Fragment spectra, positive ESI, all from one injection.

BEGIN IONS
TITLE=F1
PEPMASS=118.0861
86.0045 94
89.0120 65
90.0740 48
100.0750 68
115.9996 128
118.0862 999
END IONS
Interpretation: Composition C5H12NO2+; not identified further. Elutes at 254 s.

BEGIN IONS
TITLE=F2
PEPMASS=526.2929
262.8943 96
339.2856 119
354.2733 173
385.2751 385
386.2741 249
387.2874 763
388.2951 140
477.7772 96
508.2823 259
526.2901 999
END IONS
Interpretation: Composition C27H45NO7P+; not identified further. Class: Glycerophospholipids. A better scan would help confirm this. (p = 0.97). Elutes at 255 s.

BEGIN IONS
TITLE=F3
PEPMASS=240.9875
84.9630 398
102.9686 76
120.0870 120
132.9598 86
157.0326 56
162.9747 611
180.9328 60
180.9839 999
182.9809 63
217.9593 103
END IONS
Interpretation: Reads as inorganic or metal-containing ion. (p = 0.80). Elutes at 256 s.

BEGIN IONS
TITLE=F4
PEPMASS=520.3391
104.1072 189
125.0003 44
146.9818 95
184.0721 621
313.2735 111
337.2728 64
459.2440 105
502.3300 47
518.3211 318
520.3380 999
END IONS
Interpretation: Ion C26H51NO7P+, likely [M+H]+ of C26H50NO7P; structure open. Class: Glycerophospholipids. (p = 0.96). Elutes at 257 s.

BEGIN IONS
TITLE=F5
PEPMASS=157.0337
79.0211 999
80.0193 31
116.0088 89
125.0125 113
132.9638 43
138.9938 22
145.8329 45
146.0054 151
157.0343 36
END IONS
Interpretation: Best ion formula, uncertain: C4H13O2S2+. (p = 0.89). Elutes at 257 s.

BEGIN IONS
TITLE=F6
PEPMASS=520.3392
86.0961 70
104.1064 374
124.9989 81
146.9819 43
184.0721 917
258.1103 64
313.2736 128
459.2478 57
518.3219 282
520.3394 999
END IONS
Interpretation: Ion C26H51NO7P+, likely [M+H]+ of C26H50NO7P; structure open. (p = 0.96). Elutes at 258 s.

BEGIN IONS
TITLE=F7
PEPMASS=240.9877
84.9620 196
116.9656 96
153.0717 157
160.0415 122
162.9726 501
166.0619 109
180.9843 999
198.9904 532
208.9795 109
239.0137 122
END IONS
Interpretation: Reads as inorganic or metal-containing ion. (p = 0.80). Elutes at 259 s.

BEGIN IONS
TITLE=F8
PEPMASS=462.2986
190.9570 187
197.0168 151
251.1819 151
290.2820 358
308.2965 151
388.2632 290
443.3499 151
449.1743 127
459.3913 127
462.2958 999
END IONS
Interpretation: No annotation. Elutes at 261 s.

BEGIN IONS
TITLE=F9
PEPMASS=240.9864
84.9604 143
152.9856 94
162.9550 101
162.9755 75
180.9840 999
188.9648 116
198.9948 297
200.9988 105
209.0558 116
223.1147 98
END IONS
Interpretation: Reads as inorganic or metal-containing ion. (p = 0.80). Elutes at 262 s.

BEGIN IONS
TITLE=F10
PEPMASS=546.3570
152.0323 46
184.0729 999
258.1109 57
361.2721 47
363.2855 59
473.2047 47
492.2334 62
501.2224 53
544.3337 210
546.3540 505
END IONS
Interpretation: A weak lead: LPC 20:3, C28H52NO7P, [M+H]+. (p = 0.56). Elutes at 263 s.

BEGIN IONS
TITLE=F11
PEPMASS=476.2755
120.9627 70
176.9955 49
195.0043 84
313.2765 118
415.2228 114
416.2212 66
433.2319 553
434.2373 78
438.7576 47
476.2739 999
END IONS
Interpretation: A weak lead: LPE 16:0, C21H44NO7P, [M+Na]+. A better scan would help confirm this. (p = 0.67). Elutes at 263 s.

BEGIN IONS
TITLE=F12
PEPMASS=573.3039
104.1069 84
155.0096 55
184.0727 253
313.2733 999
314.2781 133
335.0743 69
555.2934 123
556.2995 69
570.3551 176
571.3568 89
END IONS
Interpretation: Likely the lipid LPI 16:0 (C25H49O12P, [M+H]+). (p = 0.89). Elutes at 263 s.

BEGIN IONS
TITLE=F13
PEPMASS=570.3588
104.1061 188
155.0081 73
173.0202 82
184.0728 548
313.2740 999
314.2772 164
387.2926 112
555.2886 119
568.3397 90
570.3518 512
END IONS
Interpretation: A weak lead: LPC 22:5, C30H52NO7P, [M+H]+. (p = 0.54). Elutes at 264 s.

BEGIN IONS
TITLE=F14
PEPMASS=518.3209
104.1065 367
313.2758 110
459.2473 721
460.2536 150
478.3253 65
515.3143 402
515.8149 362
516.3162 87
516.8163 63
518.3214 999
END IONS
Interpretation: Likely the lipid LPC 16:0 (C24H50NO7P, [M+Na]+). (p = 0.89). Elutes at 265 s.

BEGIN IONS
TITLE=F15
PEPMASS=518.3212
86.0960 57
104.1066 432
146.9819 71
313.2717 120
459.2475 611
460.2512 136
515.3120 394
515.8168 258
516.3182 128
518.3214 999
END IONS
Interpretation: Fragments: 459.2475 C21H41NaO7P+, 313.2717 C19H37O3+, 146.9819 C2H5NaO4P+, 104.1066 C5H14NO+, 86.0960 C5H12N+. Likely the lipid LPC 16:0 (C24H50NO7P, [M+Na]+). (p = 0.89). Elutes at 268 s.

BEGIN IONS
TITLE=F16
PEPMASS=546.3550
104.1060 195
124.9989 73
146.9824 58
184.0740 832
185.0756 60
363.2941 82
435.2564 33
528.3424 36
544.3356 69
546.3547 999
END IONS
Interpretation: A weak lead: LPC 20:3, C28H52NO7P, [M+H]+. A better scan would help confirm this. (p = 0.54). Elutes at 270 s.

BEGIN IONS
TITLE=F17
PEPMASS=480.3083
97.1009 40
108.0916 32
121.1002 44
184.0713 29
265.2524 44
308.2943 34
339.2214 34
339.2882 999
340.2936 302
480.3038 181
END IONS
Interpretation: Composition C23H47NO7P+; not identified further. A better scan would help confirm this. (p = 0.97). Elutes at 271 s.

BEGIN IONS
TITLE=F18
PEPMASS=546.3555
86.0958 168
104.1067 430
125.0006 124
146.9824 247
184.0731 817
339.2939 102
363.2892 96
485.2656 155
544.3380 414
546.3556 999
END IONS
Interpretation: A weak lead: LPC 20:3, C28H52NO7P, [M+H]+. (p = 0.58). Elutes at 271 s.

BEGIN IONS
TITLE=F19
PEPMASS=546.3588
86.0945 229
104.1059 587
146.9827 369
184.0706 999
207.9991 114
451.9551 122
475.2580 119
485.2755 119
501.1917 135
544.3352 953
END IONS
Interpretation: Low-mass fragments fit 104.1059 C5H14NO+. Possible markers: 104.1059 (choline). Elutes at 272 s.

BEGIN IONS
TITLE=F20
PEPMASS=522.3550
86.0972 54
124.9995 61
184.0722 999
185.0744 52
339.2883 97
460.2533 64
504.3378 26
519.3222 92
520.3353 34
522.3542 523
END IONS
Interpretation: Composition C26H53NO7P+; not identified further. Class: Glycerophospholipids. A better scan would help confirm this. (p = 0.97). Elutes at 274 s.

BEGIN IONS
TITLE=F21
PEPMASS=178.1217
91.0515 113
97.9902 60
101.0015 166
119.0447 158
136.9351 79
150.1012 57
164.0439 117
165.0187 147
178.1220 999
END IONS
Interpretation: Best ion formula, uncertain: C11H16NO+. A better scan would help confirm this. Elutes at 274 s.

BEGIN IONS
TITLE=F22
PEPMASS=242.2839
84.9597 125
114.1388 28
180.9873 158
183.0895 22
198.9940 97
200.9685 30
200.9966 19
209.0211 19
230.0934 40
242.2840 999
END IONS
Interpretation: Best ion formula, uncertain: C16H36N+. Elutes at 276 s.

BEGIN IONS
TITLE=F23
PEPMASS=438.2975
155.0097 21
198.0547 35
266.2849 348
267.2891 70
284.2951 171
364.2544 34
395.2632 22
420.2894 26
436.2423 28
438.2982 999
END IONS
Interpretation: Composition C21H45NO6P+; not identified further. A better scan would help confirm this. Elutes at 281 s.

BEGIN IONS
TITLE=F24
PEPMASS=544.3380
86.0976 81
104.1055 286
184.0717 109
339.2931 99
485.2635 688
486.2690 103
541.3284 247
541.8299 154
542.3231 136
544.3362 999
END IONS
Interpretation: Ion C26H52NNaO7P+, likely [M+Na]+ of C26H52NO7P; structure open. Elutes at 281 s.

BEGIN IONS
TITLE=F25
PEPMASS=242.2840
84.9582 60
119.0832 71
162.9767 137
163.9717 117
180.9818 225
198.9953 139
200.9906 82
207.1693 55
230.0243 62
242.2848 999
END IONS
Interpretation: Best ion formula, uncertain: C16H36N+. Elutes at 283 s.

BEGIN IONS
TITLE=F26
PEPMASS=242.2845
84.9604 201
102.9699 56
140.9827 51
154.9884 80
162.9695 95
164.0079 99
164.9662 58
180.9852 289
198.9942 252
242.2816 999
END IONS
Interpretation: Best ion formula, uncertain: C16H36N+. A better scan would help confirm this. Elutes at 287 s.

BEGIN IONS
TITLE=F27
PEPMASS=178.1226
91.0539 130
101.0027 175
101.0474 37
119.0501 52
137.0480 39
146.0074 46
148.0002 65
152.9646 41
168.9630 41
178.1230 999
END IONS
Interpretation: Best ion formula, uncertain: C11H16NO+. A better scan would help confirm this. Elutes at 289 s.

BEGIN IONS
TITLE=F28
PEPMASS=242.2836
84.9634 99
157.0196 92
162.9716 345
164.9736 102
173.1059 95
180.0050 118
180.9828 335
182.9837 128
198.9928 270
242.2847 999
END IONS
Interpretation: Best ion formula, uncertain: C16H36N+. Some main peaks are unassigned, so the spectrum may be mixed. Elutes at 290 s.

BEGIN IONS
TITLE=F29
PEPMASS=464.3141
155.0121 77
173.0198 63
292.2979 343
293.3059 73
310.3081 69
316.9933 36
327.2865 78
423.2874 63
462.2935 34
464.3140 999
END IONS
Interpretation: Best ion formula, uncertain: C23H47NO6P+. Class: Glycerophospholipids. (p = 0.86). Elutes at 290 s.

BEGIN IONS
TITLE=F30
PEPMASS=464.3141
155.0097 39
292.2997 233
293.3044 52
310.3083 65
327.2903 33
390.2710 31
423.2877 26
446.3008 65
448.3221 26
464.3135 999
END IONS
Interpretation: A weak lead: LPE O-18:2, C23H46NO6P, [M+H]+. A better scan would help confirm this. (p = 0.52). Elutes at 291 s.

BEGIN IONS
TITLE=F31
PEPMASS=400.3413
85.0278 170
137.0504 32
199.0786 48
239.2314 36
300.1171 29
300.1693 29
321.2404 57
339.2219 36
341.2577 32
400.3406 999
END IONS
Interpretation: Composition C23H46NO4+; not identified further. Elutes at 292 s.

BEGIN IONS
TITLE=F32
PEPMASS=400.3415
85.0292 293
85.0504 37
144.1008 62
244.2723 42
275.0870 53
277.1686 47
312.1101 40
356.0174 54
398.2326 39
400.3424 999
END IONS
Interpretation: Best ion formula, uncertain: C23H46NO4+. Elutes at 295 s.

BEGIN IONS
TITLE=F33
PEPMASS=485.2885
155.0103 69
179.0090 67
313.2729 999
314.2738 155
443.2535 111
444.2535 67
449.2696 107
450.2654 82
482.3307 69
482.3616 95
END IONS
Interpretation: Likely the lipid LPG 16:0 (C22H45O9P, [M+H]+). (p = 0.74). Elutes at 296 s.

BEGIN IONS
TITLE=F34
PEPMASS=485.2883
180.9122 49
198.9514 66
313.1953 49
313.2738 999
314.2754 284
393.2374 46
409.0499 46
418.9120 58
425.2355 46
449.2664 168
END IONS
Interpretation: Likely the lipid LPG 16:0 (C22H45O9P, [M+H]+). (p = 0.74). Elutes at 298 s.

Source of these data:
Sample origin: Mus musculus
Mass spectrometer: Bruker impact HD (Q-TOF)
Preparation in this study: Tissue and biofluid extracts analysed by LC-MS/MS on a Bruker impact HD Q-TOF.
Time: embryonic day 17.5
Title: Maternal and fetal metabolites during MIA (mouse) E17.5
